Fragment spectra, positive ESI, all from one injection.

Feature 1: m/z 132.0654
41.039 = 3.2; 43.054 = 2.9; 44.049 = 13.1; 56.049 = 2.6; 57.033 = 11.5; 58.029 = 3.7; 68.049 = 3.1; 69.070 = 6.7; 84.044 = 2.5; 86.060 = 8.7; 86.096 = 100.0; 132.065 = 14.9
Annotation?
Ion formula C5H10NO3+; adduct and structure open. Some main peaks are unassigned, so the spectrum may be mixed. The spectrum may be mixed. Eluted at 593 s. Energy setting: 50.

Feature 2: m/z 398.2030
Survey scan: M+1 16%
83.060 = 9.7 "C4H7N2+"; 86.096 = 9.4 "C5H12N+"; 93.045 = 6.9 "C5H5N2+"; 95.060 = 7.1 "C5H7N2+"; 110.071 = 100.0 "C5H8N3+"; 178.134 = 17.8 "C10H16N3+"; 223.155 = 22.7 "C11H19N4O+"; 251.149 = 4.4 "C11H23O6+"
Best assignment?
[M+H]+ of C17H27N5O6; a weak lead is CCC(C)C(NC(=O)C(N)Cc1cnc[nH]1)C(=O)NC(CCC(=O)O)C(=O)O or something close to it. Class: Polypeptides. Eluted at 594 s. Energy setting: 50.
Candidates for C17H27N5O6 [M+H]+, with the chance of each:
  CCC(C)C(NC(=O)C(N)Cc1cnc[nH]1)C(=O)NC(CCC(=O)O)C(=O)O (40%)
  CC(C)CC(NC(=O)C(N)Cc1cnc[nH]1)C(=O)NC(CCC(=O)O)C(=O)O (8%)
  not listed (52%)

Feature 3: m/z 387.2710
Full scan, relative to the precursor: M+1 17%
55.054 = 7.9 "C4H7+"; 60.056 = 18.5; 69.070 = 8.2 "C5H9+"; 70.065 = 51.8 "C4H8N+"; 72.081 = 72.0 "C4H10N+"; 86.096 = 100.0 "C5H12N+"; 112.087 = 6.4 "C5H10N3+"; 114.102 = 2.1; 115.087 = 5.2 "C5H11N2O+"; 116.071 = 16.8 "C5H10NO2+"; 130.097 = 6.0 "C5H12N3O+"; 156.113 = 8.4 "C7H14N3O+"; 158.092 = 13.7 "C6H12N3O2+"; 175.119 = 61.9 "C6H15N4O2+"; 185.165 = 29.4 "C10H21N2O+"; 213.160 = 8.3 "C11H21N2O2+"; 257.161 = 2.6; 271.177 = 10.8 "C12H23N4O3+"; 288.203 = 2.9; 352.234 = 4.1 "C17H30N5O3+"; 370.245 = 3.3; 387.271 = 49.3 "C17H35N6O4+ precursor"
Identity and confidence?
[M+H]+ of C17H34N6O4; a weak lead is VIR, CCC(C)C(NC(=O)C(N)C(C)C)C(=O)NC(CCCN=C(N)N)C(=O)O or something close to it. Class: Polypeptides. Eluted at 594 s. Energy setting: 50.
Candidates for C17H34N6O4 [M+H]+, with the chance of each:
  VIR, CCC(C)C(NC(=O)C(N)C(C)C)C(=O)NC(CCCN=C(N)N)C(=O)O (18%)
  valylleucylarginine, CC(C)CC(NC(=O)C(N)C(C)C)C(=O)NC(CCCN=C(N)N)C(=O)O (10%)
  not listed (72%)

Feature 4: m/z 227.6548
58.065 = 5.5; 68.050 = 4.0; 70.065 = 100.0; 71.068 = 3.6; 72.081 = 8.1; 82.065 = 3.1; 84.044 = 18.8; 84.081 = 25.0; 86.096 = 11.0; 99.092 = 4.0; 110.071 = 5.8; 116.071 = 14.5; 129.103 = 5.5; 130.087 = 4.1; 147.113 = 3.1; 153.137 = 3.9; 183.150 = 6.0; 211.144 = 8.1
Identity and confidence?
Reads as multiply charged ion. Another ion of the same compound would help confirm this. Eluted at 592 s. Energy setting: 50.

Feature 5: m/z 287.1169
60.056 = 8.4; 70.065 = 100.0 "C4H8N+"; 71.049 = 5.8 "C4H7O+"; 71.068 = 30.8; 84.044 = 56.5 "C4H6NO+"; 84.081 = 8.2 "C5H10N+"; 85.048 = 23.6; 88.076 = 4.0 "C4H10NO+"; 110.071 = 32.3 "C5H8N3+"; 112.087 = 12.9 "C5H10N3+"; 113.071 = 6.4 "C5H9N2O+"; 113.091 = 4.2; 115.087 = 10.1 "C5H11N2O+"; 116.071 = 27.7 "C5H10NO2+"; 116.090 = 5.4; 117.074 = 16.5; 154.061 = 8.4 "C6H8N3O2+"; 155.065 = 5.3; 158.092 = 5.8 "C6H12N3O2+"; 159.096 = 5.0 "C7H15N2S+"; 175.119 = 4.2 "C6H15N4O2+"; 176.121 = 4.5; 182.101 = 4.9; 228.106 = 17.3; 244.165 = 6.8; 252.119 = 4.0; 253.101 = 9.5; 270.129 = 7.9
Best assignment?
Likely formula C11H18N4O3S ([M+H]+, ion C11H19N4O3S+). Class: Carboxylic acids and derivatives. A better scan would help confirm this. The spectrum may be mixed. Eluted at 594 s. Energy setting: 50.
Candidates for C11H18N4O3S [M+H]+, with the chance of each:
  Histidylmethionine, CSCCC(NC(=O)C(N)Cc1c[nH]cn1)C(=O)O (29%)
  methionylhistidine, CSCCC(N)C(=O)NC(Cc1cnc[nH]1)C(=O)O (5%)
  not listed (66%)

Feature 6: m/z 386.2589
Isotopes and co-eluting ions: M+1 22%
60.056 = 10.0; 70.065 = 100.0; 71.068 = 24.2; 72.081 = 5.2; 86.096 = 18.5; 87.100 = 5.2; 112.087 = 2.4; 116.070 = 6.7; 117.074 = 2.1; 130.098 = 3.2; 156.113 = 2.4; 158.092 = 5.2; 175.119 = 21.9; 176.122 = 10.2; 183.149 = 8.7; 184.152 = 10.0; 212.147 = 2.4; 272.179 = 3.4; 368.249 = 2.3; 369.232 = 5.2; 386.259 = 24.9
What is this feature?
Likely formula C17H32N6O4 ([M+H]+, ion C17H33N6O4+). Class: Polypeptides. The selected precursor is its M+1 isotope peak. Eluted at 592 s. Energy setting: 50.

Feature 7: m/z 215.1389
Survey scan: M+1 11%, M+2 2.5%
70.065 = 100.0 "C4H8N+"; 72.081 = 4.3 "C4H10N+"; 116.070 = 2.5; 132.066 = 2.3; 215.139 = 2.7 "C10H19N2O3+ precursor"
What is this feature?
Likely H-Pro-Val-OH, CC(C)C(NC(=O)C1CCCN1)C(=O)O or a close isomer (C10H18N2O3, [M+H]+). Class: Carboxylic acids and derivatives. Eluted at 592 s. Energy setting: 50.
Candidates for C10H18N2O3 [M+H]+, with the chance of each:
  H-Pro-Val-OH, CC(C)C(NC(=O)C1CCCN1)C(=O)O (78%)
  not listed (22%)

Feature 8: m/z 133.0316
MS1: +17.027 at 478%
41.039 = 6.2 "C3H5+"; 43.054 = 4.5 "C3H7+"; 44.049 = 6.0; 44.979 = 31.2 "CHS+"; 46.995 = 3.8; 49.011 = 3.9; 53.039 = 8.1 "C4H5+"; 57.034 = 9.7 "C3H5O+"; 58.995 = 17.3 "C2H3S+"; 61.011 = 98.6 "C2H5S+"; 74.990 = 5.6 "C2H3OS+"; 75.026 = 4.1 "C3H7S+"; 85.011 = 8.6 "C4H5S+"; 85.029 = 11.3 "C4H5O2+"; 86.097 = 9.7; 87.026 = 100.0 "C4H7S+"; 87.100 = 47.2; 91.021 = 4.6 "C3H7OS+"; 105.001 = 6.1 "C3H5O2S+"; 133.032 = 26.8 "C5H9O2S+ precursor"
Best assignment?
Likely formula C5H8O2S ([M+H]+, ion C5H9O2S+). Eluted at 592 s. Energy setting: 50.
Candidates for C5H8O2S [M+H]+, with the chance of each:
  3-methylsulfanyloxolan-2-one, CSC1CCOC1=O (19%)
  not listed (81%)

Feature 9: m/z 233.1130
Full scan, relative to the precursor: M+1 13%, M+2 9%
55.054 = 11.5 "C4H7+"; 56.049 = 2.1; 70.029 = 11.3 "C3H4NO+"; 72.081 = 100.0 "C4H10N+"; 74.024 = 17.6 "C2H4NO2+"; 74.060 = 7.2 "C3H8NO+"; 86.097 = 4.8 "C5H12N+"; 88.039 = 4.2 "C3H6NO2+"; 118.086 = 8.7 "C5H12NO2+"; 141.102 = 3.5; 187.108 = 7.2 "C8H15N2O3+"
Annotation?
[M+H]+ of C9H16N2O5; a weak lead is Aspartyl-Valine, CC(C)C(NC(=O)C(N)CC(=O)O)C(=O)O or something close to it. Eluted at 595 s. Energy setting: 50.
Candidates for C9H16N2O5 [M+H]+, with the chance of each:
  CC(C)C(NC(=O)CC(N)C(=O)O)C(=O)O (13%)
  Aspartyl-Valine, CC(C)C(NC(=O)C(N)CC(=O)O)C(=O)O (13%)
  not listed (74%)

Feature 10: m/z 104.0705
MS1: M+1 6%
56.049 = 100.0 "C3H6N+"; 57.033 = 8.1 "C3H5O+"; 58.065 = 6.4 "C3H8N+"; 61.011 = 32.7; 74.060 = 6.8 "C3H8NO+"; 86.060 = 2.5; 87.044 = 3.8; 104.070 = 7.4 "C4H10NO2+ precursor"
Best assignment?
Likely formula C4H9NO2 ([M+H]+, ion C4H10NO2+). Eluted at 594 s. Energy setting: 50.
Candidates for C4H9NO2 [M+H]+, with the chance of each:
  (3-aminooxetan-3-yl)methanol, NC1(CO)COC1 (11%)
  not listed (89%)

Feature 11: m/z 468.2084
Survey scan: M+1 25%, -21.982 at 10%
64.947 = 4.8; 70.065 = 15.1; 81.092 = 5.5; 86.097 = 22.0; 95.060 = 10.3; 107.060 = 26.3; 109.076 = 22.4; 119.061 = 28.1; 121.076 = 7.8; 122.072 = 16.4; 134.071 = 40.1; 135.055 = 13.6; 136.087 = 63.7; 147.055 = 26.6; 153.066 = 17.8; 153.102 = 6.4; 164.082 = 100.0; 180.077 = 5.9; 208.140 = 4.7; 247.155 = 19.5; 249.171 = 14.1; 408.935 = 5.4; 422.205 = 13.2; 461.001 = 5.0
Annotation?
Formula candidates: C20H30N5O8+ (score 0.55, explains 89%). Top candidate: [M+H]+ of C20H29N5O8. Under C20H30N5O8+: peaks explained: 249.171 C13H21N4O+, 247.155 C13H19N4O+, 208.140 C6H18N5O3+, 180.077 C8H10N3O2+, 164.082 C8H10N3O+, 153.102 C8H13N2O+, 153.066 C7H9N2O2+, 147.055 C8H7N2O+, 136.087 C7H10N3+, 135.055 C7H7N2O+, 134.071 C7H8N3+, 122.072 C6H8N3+, 121.076 C7H9N2+, 119.061 C7H7N2+, 109.076 C6H9N2+, 107.060 C6H7N2+, 95.060 C5H7N2+, 86.097 C5H12N+, 70.065 C4H8N+. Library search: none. Eluted at 594 s. Energy setting: 50.

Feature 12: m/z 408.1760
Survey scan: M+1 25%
70.065 = 100.0 "C4H8N+"; 84.044 = 3.5; 136.076 = 4.2 "C8H10NO+"; 182.081 = 3.7; 199.108 = 11.4 "C9H15N2O3+"; 247.107 = 2.7; 293.115 = 4.0
Which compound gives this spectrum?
Likely Pro-Glu-Tyr, O=C(O)CCC(NC(=O)C1CCCN1)C(=O)NC(Cc1ccc(O)cc1)C(=O)O or a close isomer (C19H25N3O7, [M+H]+). Eluted at 594 s. Energy setting: 50.
Candidates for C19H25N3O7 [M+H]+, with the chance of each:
  Pro-Glu-Tyr, O=C(O)CCC(NC(=O)C1CCCN1)C(=O)NC(Cc1ccc(O)cc1)C(=O)O (74%)
  not listed (26%)

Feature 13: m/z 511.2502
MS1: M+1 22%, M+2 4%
70.065 = 100.0 "C4H8N+"; 86.060 = 6.8 "C4H8NO+"; 127.086 = 43.2 "C6H11N2O+"; 143.081 = 2.3; 155.081 = 15.1 "C7H11N2O2+"; 171.077 = 2.8; 187.107 = 12.6 "C8H15N2O3+"; 244.129 = 2.4; 250.119 = 2.5; 268.129 = 2.5; 325.152 = 2.2; 357.178 = 5.2; 454.232 = 4.2
Annotation?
[M+H]+ of C22H34N6O8; a weak lead is CC(NC(=O)C1CCCN1C(=O)CNC(=O)C1CC(O)CN1C(=O)C1CCCN1C(=O)CN)C(=O)O or something close to it. Class: Polypeptides. Eluted at 594 s. Energy setting: 50.
Candidates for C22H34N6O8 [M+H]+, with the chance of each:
  CC(NC(=O)C1CCCN1C(=O)CNC(=O)C1CC(O)CN1C(=O)C1CCCN1C(=O)CN)C(=O)O (54%)
  not listed (46%)

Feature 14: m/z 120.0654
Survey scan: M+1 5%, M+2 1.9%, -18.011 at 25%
56.049 = 88.3 "C3H6N+"; 57.033 = 6.9 "C3H5O+"; 74.060 = 100.0 "C3H8NO+"; 77.039 = 5.2; 84.044 = 6.6 "C4H6NO+"; 91.054 = 8.5; 93.070 = 15.0; 95.049 = 3.4; 102.055 = 19.2 "C4H8NO2+"; 103.054 = 73.7
What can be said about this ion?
[M+H]+ of C4H9NO3; best candidate, uncertain: threonine, CC(O)C(N)C(=O)O. Eluted at 592 s. Energy setting: 50.
Candidates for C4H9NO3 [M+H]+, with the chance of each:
  threonine, CC(O)C(N)C(=O)O (59%)
  O=C(O)CNCCO (7%)
  not listed (34%)

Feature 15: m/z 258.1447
60.081 = 13.0 "C3H10N+"; 71.073 = 4.8; 84.044 = 6.7 "C4H6NO+"; 84.081 = 13.8 "C5H10N+"; 86.096 = 34.4 "C5H12N+"; 98.984 = 6.6; 104.107 = 100.0 "C5H14NO+"; 112.076 = 2.0; 125.000 = 36.1; 129.102 = 2.5; 139.050 = 2.8; 184.073 = 13.2 "C9H12O4+•"; 195.113 = 2.5; 223.108 = 3.1; 241.118 = 3.5
Best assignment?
Ion formula probably C11H20N3O4+. Class: Carboxylic acids and derivatives. The spectrum may be mixed. Eluted at 593 s. Energy setting: 50.

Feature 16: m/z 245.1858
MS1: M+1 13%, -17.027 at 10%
69.070 = 8.1 "C5H9+"; 70.065 = 16.8 "C4H8N+"; 84.044 = 7.1 "C4H6NO+"; 84.082 = 2.0; 86.096 = 100.0 "C5H12N+"; 98.060 = 2.3; 98.097 = 2.3; 125.071 = 2.1; 181.097 = 3.2
Which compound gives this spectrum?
[M+H]+ of C12H24N2O3; a weak lead is H-Leu-Ile-OH, CCC(C)C(NC(=O)C(N)CC(C)C)C(=O)O or something close to it. Class: Carboxylic acids and derivatives. Eluted at 593 s. Energy setting: 50.

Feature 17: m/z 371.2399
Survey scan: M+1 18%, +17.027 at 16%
60.056 = 7.3; 70.065 = 100.0 "C4H8N+"; 72.081 = 11.8 "C4H10N+"; 110.071 = 14.4 "C5H8N3+"; 111.075 = 5.4; 112.087 = 2.1; 115.086 = 2.4; 116.070 = 7.5 "C5H10NO2+"; 122.071 = 2.5; 130.097 = 3.3; 142.098 = 3.3; 158.092 = 4.9 "C6H12N3O2+"; 169.133 = 14.9 "C9H17N2O+"; 175.119 = 23.0 "C6H15N4O2+"; 197.129 = 4.4 "C10H17N2O2+"; 257.160 = 3.7; 354.212 = 4.8; 371.240 = 16.1 "C16H31N6O4+ precursor"
What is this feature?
[M+H]+ of C16H30N6O4; a weak lead is prolylvalylarginine, CC(C)C(NC(=O)C1CCCN1)C(=O)NC(CCCN=C(N)N)C(=O)O or something close to it. Class: Polypeptides. Eluted at 592 s. Energy setting: 50.
Candidates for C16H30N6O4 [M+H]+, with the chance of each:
  prolylvalylarginine, CC(C)C(NC(=O)C1CCCN1)C(=O)NC(CCCN=C(N)N)C(=O)O (65%)
  not listed (35%)

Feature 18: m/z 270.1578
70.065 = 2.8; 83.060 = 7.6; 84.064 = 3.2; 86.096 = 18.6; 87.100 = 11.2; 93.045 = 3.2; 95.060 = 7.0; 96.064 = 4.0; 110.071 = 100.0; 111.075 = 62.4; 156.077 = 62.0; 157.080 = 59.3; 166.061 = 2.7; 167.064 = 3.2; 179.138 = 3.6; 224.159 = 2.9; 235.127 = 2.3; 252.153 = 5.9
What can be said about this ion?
By mass alone: 156.077 C6H10N3O2+, 110.071 C5H8N3+, 95.060 C5H7N2+, 86.096 C5H12N+, 83.060 C4H7N2+. No formula scored well. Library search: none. The spectrum may be mixed. Eluted at 593 s. Energy setting: 50.

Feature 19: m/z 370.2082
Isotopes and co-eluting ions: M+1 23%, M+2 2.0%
56.050 = 2.8; 69.034 = 4.1 "C4H5O+"; 70.065 = 3.0; 74.060 = 6.9 "C3H8NO+"; 83.060 = 6.7 "C4H7N2+"; 93.045 = 5.3 "C5H5N2+"; 95.060 = 8.5 "C5H7N2+"; 108.056 = 2.7; 110.071 = 100.0 "C5H8N3+"; 122.071 = 20.5 "C6H8N3+"; 138.066 = 4.5 "C6H8N3O+"; 150.066 = 4.0 "C7H8N3O+"; 156.076 = 4.9 "C6H10N3O2+"; 166.061 = 8.2 "C7H8N3O2+"; 166.097 = 4.5 "C8H12N3O+"; 167.093 = 17.7 "C7H11N4O+"; 178.061 = 2.6; 178.135 = 2.9; 193.108 = 3.1; 195.088 = 13.5 "C8H11N4O2+"; 204.077 = 2.9; 211.119 = 3.9; 221.103 = 2.8; 222.088 = 6.0 "C10H12N3O3+"; 223.155 = 3.4; 239.113 = 17.5 "C10H15N4O3+"; 269.161 = 10.3 "C12H21N4O3+"; 326.133 = 3.2
Best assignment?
[M+H]+ of C16H27N5O5; a weak lead is CCC(C)C(NC(=O)C(Cc1cnc[nH]1)NC(=O)C(N)C(C)O)C(=O)O or something close to it. Class: Polypeptides. Eluted at 594 s. Energy setting: 50.

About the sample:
Source: Escherichia coli
Mass spectrometer: Thermo Orbitrap Exploris 240
Dose: 4x MIC
Strain: clinical isolate
Material: culture supernatant
Time: 0 h
Dataset: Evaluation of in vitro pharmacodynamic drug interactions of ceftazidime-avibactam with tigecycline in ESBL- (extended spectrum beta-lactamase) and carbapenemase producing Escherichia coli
